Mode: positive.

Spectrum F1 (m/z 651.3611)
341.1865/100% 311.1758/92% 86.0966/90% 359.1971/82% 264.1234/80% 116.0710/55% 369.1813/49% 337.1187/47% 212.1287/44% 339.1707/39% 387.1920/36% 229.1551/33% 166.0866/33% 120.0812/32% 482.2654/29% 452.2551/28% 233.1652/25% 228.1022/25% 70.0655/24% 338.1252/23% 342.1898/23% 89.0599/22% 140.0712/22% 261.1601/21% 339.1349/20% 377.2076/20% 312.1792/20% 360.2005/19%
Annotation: Ion formula probably C32H51N4O10+. RT 2.8 min.
Peak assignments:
- 70.0655: C4H8N+
- 86.0966: C5H12N+
- 89.0599: C4H9O2+
- 116.0710: C5H10NO2+
- 120.0812: C8H10N+
- 140.0712: C7H10NO2+
- 166.0866: C9H12NO2+
- 212.1287: C11H18NO3+
- 228.1022: C14H14NO2+
- 229.1551: C11H21N2O3+
- 233.1652: C14H21N2O+
- 261.1601: C15H21N2O2+
- 264.1234: C14H18NO4+
- 311.1758: C19H23N2O2+
- 337.1187: C19H17N2O4+
- 338.1252: C16H20NO7+
- 339.1349: C19H19N2O4+
- 339.1707: C20H23N2O3+
- 341.1865: C20H25N2O3+
- 359.1971: C20H27N2O4+
- 369.1813: C21H25N2O4+
- 377.2076: C20H29N2O5+
- 387.1920: C21H27N2O5+
- 482.2654: C24H38N2O8+•

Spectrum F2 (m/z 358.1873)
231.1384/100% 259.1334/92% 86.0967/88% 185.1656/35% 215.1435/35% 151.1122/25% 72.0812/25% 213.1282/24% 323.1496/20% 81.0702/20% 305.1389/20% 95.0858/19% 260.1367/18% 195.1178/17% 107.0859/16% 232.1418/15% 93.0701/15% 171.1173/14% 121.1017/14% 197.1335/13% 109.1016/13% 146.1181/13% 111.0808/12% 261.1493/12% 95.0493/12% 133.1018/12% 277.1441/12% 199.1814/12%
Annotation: Ion formula probably C17H28NO7+. The call may need more than this one scan. RT 2.9 min.
Peak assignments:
- 72.0812: C4H10N+
- 81.0702: C6H9+
- 86.0967: C5H12N+
- 93.0701: C7H9+
- 95.0493: C6H7O+
- 95.0858: C7H11+
- 107.0859: C8H11+
- 109.1016: C8H13+
- 111.0808: C7H11O+
- 146.1181: C7H16NO2+
- 151.1122: C10H15O+
- 171.1173: C13H15+
- 195.1178: C15H15+
- 197.1335: C15H17+
- 213.1282: C15H17O+
- 215.1435: C15H19O+
- 231.1384: C15H19O2+
- 259.1334: C16H19O3+
- 261.1493: C16H21O3+
- 277.1441: C16H21O4+
- 305.1389: C17H21O5+
- 323.1496: C17H23O6+

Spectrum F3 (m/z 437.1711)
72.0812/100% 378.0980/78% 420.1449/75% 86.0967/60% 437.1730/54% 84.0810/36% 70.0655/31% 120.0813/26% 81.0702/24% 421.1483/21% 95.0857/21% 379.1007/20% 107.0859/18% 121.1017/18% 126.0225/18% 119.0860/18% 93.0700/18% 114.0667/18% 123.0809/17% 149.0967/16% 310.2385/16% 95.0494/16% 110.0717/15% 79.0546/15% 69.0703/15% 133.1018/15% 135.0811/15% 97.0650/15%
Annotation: Ion formula probably C24H25N2O6+. A better scan would help confirm this. RT 2.9 min.
Peak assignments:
- 69.0703: C5H9+
- 70.0655: C4H8N+
- 72.0812: C4H10N+
- 79.0546: C6H7+
- 81.0702: C6H9+
- 84.0810: C5H10N+
- 86.0967: C5H12N+
- 93.0700: C7H9+
- 95.0494: C6H7O+
- 95.0857: C7H11+
- 97.0650: C6H9O+
- 107.0859: C8H11+
- 119.0860: C9H11+
- 120.0813: C8H10N+
- 123.0809: C8H11O+
- 135.0811: C9H11O+
- 149.0967: C10H13O+
- 378.0980: C21H16NO6+
- 420.1449: C24H22NO6+
- 437.1730: C24H25N2O6+ (precursor)

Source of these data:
Source: Mus musculus
Acquired on: Q-Exactive
Sample: material: feces
Title: assorted dataset
Accession: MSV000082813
